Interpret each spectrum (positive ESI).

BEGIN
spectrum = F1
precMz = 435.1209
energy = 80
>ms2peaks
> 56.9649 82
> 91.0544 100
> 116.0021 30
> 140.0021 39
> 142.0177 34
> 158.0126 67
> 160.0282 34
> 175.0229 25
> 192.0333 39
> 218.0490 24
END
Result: Ion formula probably C23H24KO6+. (p = 0.56).
Fragment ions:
218.0490 C14H11K+•
192.0333 C12H9K+•
160.0282 C8H9KO+•
158.0126 C8H7KO+•
142.0177 C8H7K+•
140.0021 C8H5K+•
116.0021 C6H5K+•
91.0544 C7H7+

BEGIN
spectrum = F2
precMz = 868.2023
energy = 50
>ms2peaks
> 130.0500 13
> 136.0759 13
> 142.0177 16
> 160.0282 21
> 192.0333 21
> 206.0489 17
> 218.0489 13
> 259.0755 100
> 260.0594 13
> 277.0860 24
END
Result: Low-mass fragments fit 136.0759 C8H10NO+, 130.0500 C5H8NO3+.

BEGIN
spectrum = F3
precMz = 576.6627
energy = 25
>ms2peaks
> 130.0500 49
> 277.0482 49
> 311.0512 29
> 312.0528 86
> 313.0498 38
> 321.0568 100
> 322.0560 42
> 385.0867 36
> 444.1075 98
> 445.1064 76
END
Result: Low-mass fragments fit 130.0500 C5H8NO3+.

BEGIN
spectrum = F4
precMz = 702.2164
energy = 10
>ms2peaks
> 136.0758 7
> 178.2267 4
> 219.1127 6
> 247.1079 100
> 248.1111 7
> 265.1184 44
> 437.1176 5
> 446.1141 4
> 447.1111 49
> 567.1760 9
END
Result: Low-mass fragments fit 136.0758 C8H10NO+.

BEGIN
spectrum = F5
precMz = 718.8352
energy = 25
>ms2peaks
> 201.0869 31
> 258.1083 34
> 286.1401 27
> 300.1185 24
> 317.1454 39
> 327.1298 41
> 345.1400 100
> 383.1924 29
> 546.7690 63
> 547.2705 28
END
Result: Unassigned.

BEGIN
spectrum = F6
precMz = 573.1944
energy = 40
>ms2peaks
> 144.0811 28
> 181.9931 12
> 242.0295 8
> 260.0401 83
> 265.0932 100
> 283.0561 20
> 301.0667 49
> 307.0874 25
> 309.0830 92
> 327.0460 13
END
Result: Low-mass fragments fit 144.0811 C10H10N+. Candidate ion formulas, none certain: C25H37N2O9S2+ (score 0.32, explains 98%).

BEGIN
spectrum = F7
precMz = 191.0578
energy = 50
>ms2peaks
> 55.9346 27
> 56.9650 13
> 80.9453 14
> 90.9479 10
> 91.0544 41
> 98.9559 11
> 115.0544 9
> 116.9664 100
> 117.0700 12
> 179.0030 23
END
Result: Low-mass fragments fit 117.0700 C9H9+, 115.0544 C9H7+.

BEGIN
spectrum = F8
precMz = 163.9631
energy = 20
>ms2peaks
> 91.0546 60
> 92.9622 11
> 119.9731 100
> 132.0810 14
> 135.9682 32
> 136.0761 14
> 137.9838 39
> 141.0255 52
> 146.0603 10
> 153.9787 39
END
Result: Neutral losses: CO to 135.9682, CO2 to 119.9731.

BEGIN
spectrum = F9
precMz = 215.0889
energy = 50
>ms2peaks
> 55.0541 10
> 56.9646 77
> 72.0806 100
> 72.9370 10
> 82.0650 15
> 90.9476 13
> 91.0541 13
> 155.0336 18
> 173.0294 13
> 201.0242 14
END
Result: Low-mass fragments fit 91.0541 C7H7+, 82.0650 C5H8N+, 72.0806 C4H10N+, 55.0541 C4H7+.

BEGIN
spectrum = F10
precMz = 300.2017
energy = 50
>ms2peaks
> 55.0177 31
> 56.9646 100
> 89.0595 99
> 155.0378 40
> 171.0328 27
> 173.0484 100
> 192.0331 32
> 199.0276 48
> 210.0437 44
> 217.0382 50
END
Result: Composition C12H30NO7+; not identified further. This scan alone may not settle the call. Some main peaks are unassigned, so the spectrum may be mixed.

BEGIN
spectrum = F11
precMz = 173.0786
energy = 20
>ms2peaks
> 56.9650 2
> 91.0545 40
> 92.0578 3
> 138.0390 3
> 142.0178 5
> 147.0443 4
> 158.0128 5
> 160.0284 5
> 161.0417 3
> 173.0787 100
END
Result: Ion formula probably C6H14NaO4+. This spectrum alone may not be enough to confirm it.

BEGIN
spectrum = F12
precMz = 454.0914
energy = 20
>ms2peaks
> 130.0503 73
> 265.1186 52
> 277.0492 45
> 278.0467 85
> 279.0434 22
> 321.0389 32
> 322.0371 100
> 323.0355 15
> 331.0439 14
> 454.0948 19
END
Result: Low-mass fragments fit 130.0503 C5H8NO3+.

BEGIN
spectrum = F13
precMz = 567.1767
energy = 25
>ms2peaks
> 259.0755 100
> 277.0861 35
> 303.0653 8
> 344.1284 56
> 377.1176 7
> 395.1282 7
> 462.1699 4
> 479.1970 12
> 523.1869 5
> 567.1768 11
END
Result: Candidate ion formulas, none certain: C32H27N2O8+ (score 0.42, explains 91%).

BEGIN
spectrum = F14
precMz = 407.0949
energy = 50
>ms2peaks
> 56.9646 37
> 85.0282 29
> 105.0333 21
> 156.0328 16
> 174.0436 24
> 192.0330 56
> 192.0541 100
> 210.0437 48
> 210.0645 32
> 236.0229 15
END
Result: Low-mass fragments fit 105.0333 C7H5O+, 85.0282 C4H5O2+. Commonly read as 105.0333 (benzoyl), though other structures fit.

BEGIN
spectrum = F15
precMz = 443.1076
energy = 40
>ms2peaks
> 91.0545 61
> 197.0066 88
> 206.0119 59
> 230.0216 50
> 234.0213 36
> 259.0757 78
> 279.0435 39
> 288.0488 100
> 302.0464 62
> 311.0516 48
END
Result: Low-mass fragments fit 91.0545 C7H7+. Commonly read as 91.0545 (benzyl or tropylium), though other structures fit.

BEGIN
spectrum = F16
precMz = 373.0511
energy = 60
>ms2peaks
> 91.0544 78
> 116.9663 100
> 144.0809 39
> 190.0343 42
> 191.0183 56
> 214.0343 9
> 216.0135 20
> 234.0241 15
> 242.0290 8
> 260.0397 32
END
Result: Low-mass fragments fit 144.0809 C10H10N+, 91.0544 C7H7+. Commonly read as 91.0544 (benzyl or tropylium), though other structures fit.

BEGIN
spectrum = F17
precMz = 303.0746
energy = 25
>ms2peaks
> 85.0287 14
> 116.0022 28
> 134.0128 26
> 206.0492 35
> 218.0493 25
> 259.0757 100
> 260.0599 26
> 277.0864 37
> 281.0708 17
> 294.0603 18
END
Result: Low-mass fragments fit 85.0287 C4H5O2+.

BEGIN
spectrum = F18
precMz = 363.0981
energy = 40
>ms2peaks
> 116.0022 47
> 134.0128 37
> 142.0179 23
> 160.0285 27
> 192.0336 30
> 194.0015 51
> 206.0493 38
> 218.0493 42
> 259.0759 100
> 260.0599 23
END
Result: Likely calcium adduct ion: CaC14H19N4O5+. (p = 0.53).

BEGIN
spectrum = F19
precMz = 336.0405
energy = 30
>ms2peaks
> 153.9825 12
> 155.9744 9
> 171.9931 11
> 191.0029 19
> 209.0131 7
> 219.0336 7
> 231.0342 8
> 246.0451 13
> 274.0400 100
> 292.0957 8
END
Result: Reads as metal adduct ion. (p = 0.59).

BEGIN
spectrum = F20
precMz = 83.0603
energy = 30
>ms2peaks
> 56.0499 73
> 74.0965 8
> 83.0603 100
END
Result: Likely formula C4H6N2 ([M+H]+, ion C4H7N2+). (p = 0.88).
Chance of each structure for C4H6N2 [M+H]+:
Fomepizole, Cc1cn[nH]c1 (0.35)
4-methylimidazole, Cc1cnc[nH]1 (0.05)
N-methylpyrazole, Cn1cccn1 (0.04)
5-methyl-1H-pyrazole, Cc1ccn[nH]1 (0.03)
1-Methylimidazole, Cn1ccnc1 (0.03)
not listed (0.50)
Fragment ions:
83.0603 precursor
56.0499 C3H6N+ loss of HCN

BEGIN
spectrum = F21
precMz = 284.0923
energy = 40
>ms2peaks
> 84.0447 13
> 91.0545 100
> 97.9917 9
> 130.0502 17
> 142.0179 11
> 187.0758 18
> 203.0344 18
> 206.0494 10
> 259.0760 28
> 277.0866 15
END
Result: Candidate ion formulas, none certain: C16H14NO4+ (score 0.85, explains 48%). The first would be C16H13NO4 as [M+H]+. Under C16H14NO4+: fragment formulas: 203.0344 C11H7O4+, 187.0758 C12H11O2+, 130.0502 C5H8NO3+, 91.0545 C7H7+, 84.0447 C4H6NO+.

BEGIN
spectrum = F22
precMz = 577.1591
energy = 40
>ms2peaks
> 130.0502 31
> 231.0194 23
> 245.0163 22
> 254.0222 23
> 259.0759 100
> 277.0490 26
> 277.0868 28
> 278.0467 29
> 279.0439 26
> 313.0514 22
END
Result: Low-mass fragments fit 130.0502 C5H8NO3+.

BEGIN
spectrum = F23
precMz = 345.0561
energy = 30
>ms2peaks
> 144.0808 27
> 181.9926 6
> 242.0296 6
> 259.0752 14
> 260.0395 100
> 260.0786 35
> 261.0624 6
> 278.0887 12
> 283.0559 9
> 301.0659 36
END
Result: Neutral losses: CO2 to 301.0659. Low-mass fragments fit 144.0808 C10H10N+.

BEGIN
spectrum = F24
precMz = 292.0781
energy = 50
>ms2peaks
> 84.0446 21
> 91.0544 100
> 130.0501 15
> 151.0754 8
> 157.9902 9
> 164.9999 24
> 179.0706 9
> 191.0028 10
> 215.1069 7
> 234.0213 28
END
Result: Low-mass fragments fit 130.0501 C5H8NO3+, 91.0544 C7H7+, 84.0446 C4H6NO+. Commonly read as 91.0544 (benzyl or tropylium), 84.0446 (glutamate or glutamine fragment), though other structures fit.

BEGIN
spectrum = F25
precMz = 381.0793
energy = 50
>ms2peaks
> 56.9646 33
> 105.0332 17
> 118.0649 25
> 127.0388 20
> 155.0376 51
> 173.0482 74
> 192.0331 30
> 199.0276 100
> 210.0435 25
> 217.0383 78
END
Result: Ion formula probably C15H18NaO10+. This scan alone may not settle the call. Some main peaks are unassigned, so the spectrum may be mixed.

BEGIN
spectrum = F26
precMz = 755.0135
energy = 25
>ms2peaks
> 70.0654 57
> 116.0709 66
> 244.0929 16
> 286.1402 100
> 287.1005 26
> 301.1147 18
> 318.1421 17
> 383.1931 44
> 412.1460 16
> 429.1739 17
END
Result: Low-mass fragments fit 116.0709 C5H10NO2+, 70.0654 C4H8N+. Commonly read as 70.0654 (proline immonium), though other structures fit.

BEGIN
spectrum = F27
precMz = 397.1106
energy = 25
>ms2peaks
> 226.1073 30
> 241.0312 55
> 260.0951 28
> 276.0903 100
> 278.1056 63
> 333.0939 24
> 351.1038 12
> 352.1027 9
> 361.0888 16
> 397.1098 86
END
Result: Neutral losses: 2 H2O to 361.0888, CH2O2 + H2O to 333.0939. Candidate ion formulas, none certain: C14H25N2O7S2+ (score 0.09, explains 86%).

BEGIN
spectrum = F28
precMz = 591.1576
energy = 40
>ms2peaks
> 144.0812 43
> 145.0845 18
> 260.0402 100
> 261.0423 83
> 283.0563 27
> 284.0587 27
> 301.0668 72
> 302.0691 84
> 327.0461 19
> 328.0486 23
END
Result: Low-mass fragments fit 144.0812 C10H10N+.

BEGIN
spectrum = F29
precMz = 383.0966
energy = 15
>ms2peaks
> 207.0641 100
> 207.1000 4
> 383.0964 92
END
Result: Ion formula probably C16H16N4NaO6+. (p = 0.89).
Fragment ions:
383.0964 precursor
207.0641 C10H8N4Na+

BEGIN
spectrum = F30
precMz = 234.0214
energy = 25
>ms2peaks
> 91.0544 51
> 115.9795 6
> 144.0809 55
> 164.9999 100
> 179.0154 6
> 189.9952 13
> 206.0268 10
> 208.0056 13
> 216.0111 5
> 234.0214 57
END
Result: Neutral losses: CO to 206.0268. Low-mass fragments fit 91.0544 C7H7+. Commonly read as 91.0544 (benzyl or tropylium), though other structures fit.

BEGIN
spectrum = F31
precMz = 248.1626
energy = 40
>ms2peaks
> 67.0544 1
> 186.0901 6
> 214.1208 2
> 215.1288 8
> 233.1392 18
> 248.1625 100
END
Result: Ion formula probably C13H23NNaO2+. (p = 0.66).
Fragment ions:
248.1625 precursor
67.0544 C5H7+

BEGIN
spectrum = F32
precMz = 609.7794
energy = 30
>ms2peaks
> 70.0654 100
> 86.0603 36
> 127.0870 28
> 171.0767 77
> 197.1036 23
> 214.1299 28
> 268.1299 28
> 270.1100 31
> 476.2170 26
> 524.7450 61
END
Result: Low-mass fragments fit 171.0767 C7H11N2O3+, 127.0870 C6H11N2O+, 86.0603 C4H8NO+, 70.0654 C4H8N+. Commonly read as 70.0654 (proline immonium), though other structures fit.

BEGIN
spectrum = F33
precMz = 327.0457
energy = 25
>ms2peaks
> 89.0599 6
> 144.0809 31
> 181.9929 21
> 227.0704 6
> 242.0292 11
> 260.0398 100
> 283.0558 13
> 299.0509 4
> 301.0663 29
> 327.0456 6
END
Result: Reads as metal adduct ion. (p = 0.65).

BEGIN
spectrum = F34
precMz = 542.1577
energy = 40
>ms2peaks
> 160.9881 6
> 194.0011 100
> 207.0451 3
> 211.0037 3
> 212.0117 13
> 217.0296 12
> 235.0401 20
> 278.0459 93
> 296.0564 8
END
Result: Candidate ion formulas, none certain: C26H25FN3O9+ (score 0.09, explains 95%).

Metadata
Species named by the depositors: Homo sapiens
Project: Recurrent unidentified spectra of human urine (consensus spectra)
